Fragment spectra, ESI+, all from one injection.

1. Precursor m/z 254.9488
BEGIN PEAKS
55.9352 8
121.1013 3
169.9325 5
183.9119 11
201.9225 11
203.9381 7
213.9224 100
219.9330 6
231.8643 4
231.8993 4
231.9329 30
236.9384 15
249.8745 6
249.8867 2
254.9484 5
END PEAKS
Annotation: Likely inorganic or metal-containing ion. RT = 0.9 min

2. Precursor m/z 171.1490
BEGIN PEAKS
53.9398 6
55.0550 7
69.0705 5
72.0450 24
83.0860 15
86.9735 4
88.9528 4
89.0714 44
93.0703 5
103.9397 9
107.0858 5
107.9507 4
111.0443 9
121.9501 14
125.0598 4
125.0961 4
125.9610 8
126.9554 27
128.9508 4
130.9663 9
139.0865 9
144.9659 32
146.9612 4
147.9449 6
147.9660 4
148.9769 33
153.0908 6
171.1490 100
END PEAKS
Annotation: C9H19N2O+; most likely C9H18N2O as [M+H]+. No structure assigned. RT = 0.9 min

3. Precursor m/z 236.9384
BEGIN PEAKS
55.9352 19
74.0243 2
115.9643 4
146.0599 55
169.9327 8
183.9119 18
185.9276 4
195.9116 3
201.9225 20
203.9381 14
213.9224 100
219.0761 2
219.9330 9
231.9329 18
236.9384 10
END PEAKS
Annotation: Likely inorganic or metal-containing ion. RT = 0.9 min

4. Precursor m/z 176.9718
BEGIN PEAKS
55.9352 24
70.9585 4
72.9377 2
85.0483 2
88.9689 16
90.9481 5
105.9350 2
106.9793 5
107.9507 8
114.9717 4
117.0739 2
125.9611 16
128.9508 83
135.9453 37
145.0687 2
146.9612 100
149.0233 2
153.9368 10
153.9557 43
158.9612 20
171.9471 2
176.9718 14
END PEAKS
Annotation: Likely inorganic or metal-containing ion. RT = 0.9 min

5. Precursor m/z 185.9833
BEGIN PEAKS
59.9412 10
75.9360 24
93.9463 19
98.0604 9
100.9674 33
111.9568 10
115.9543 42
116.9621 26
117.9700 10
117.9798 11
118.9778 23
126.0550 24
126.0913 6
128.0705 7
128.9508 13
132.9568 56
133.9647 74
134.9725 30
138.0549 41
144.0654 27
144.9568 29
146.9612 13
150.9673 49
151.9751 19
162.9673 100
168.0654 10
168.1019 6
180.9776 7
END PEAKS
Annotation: Likely inorganic or metal-containing ion. RT = 0.9 min

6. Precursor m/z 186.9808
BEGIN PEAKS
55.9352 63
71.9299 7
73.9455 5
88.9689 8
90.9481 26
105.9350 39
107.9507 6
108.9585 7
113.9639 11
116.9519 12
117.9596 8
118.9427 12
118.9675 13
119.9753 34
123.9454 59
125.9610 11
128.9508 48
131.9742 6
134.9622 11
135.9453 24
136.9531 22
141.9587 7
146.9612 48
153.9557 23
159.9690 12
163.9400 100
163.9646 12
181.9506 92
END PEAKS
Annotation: Likely inorganic or metal-containing ion. RT = 1.0 min

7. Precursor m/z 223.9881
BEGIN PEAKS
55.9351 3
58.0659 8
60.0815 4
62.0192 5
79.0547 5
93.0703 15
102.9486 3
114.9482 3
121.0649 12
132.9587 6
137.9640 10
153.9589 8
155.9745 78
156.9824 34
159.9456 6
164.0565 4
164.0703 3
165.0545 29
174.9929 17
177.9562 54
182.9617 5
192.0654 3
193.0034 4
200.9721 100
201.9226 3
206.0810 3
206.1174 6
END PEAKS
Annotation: Likely inorganic or metal-containing ion. RT = 1.0 min

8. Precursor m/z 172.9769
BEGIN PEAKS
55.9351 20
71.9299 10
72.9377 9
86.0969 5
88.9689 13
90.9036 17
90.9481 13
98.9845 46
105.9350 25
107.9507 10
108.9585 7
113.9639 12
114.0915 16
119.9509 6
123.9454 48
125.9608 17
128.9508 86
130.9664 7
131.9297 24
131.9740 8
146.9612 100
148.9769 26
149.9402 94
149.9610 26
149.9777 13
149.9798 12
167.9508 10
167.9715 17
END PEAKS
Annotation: Likely inorganic or metal-containing ion. RT = 1.0 min

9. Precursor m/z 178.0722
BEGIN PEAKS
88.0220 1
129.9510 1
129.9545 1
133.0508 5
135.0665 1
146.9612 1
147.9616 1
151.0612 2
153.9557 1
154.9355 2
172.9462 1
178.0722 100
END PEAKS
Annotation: Best ion formula, uncertain: C7H8N5O+. RT = 1.0 min

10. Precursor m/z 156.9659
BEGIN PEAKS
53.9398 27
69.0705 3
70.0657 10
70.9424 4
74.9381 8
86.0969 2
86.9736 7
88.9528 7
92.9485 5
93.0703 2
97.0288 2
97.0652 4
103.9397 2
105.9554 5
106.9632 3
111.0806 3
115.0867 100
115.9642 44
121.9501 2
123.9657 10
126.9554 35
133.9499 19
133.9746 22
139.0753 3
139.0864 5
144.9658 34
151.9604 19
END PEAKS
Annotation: Likely inorganic or metal-containing ion. RT = 1.0 min

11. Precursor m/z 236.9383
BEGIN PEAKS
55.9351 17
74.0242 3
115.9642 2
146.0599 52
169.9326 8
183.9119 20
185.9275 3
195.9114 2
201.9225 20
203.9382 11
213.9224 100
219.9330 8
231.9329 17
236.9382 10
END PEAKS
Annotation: Likely inorganic or metal-containing ion. RT = 1.0 min

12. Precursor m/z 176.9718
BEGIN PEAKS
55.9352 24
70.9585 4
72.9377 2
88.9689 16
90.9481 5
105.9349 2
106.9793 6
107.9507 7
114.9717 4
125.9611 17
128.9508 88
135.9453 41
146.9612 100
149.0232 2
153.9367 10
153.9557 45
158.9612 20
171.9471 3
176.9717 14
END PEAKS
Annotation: Likely inorganic or metal-containing ion. RT = 1.0 min

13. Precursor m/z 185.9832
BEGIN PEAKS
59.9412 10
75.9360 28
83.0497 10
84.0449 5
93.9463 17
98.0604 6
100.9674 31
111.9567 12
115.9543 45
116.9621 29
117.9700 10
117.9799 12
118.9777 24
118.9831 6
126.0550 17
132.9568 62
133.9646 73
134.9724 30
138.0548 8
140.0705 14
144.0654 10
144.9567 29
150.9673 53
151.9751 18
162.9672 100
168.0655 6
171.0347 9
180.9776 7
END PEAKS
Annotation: Likely inorganic or metal-containing ion. RT = 1.0 min

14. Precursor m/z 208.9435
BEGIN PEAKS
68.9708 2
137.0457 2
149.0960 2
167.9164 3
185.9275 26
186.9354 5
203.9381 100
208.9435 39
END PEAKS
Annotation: Likely inorganic or metal-containing ion. RT = 1.1 min

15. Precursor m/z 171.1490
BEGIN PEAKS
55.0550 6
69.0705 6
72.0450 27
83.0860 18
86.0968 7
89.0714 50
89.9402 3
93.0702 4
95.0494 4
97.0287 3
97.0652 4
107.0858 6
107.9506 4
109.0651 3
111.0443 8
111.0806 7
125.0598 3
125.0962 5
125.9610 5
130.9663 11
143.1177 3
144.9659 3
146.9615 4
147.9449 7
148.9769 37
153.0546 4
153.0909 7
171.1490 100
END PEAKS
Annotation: [M+H]+ of C9H18N2O; a weak lead is 3-Cyclohexyl-1,1-dimethylurea, CN(C)C(=O)NC1CCCCC1 or something close to it. RT = 1.1 min.
Candidates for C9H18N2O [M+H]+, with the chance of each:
- 3-Cyclohexyl-1,1-dimethylurea, CN(C)C(=O)NC1CCCCC1: 0.23
- not listed: 0.77
Peak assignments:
- 55.0550 C4H7+
- 69.0705 C5H9+
- 72.0450 C3H6NO+ (C6H13N lost)
- 83.0860 C6H11+ (C3H8N2O lost)
- 86.0968 C5H12N+ (C4H7NO lost)
- 89.0714 C3H9N2O+ (C6H10 lost)
- 93.0702 C7H9+ (C2H10N2O lost)
- 97.0652 C6H9O+ (C3H10N2 lost)
- 107.0858 C8H11+ (CH8N2O lost)
- 111.0806 C7H11O+ (C2H8N2 lost)
- 125.0962 C8H13O+ (CH6N2 lost)
- 143.1177 C7H15N2O+ (C2H4 lost)
- 171.1490 precursor

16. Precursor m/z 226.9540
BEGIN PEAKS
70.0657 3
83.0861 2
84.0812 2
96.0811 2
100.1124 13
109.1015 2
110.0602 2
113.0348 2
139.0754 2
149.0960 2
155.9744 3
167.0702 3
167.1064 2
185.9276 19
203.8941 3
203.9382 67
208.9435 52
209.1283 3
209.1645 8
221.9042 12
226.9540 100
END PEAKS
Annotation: Likely inorganic or metal-containing ion. RT = 1.1 min

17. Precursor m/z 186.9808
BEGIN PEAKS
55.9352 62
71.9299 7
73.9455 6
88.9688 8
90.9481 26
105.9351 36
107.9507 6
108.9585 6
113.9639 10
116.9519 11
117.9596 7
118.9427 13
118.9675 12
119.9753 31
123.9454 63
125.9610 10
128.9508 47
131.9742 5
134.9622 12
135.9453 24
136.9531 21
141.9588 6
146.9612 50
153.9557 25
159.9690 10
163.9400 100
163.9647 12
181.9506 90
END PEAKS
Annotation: Likely inorganic or metal-containing ion. RT = 1.1 min

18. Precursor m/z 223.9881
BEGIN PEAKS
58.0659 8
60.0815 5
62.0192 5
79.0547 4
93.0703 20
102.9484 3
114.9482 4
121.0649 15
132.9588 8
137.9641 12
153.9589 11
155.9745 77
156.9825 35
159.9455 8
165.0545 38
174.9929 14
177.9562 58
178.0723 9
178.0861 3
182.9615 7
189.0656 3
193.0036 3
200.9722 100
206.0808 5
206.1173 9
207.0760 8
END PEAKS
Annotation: Likely inorganic or metal-containing ion. RT = 1.1 min

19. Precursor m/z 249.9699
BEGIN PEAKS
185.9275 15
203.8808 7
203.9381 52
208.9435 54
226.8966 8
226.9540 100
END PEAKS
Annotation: Likely inorganic or metal-containing ion. RT = 1.1 min

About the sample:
Source given for the study: environmental samples
Mass spectrometer: QExactive+
Sample metadata: treatment: algal extract only; material: seawater DOM extract (SPE PPL) mixed with algal extract
Dataset: DOM LCMS Interlab Ring Trial - Lab 9
Keywords: Interlab DOM LCMS ring trial
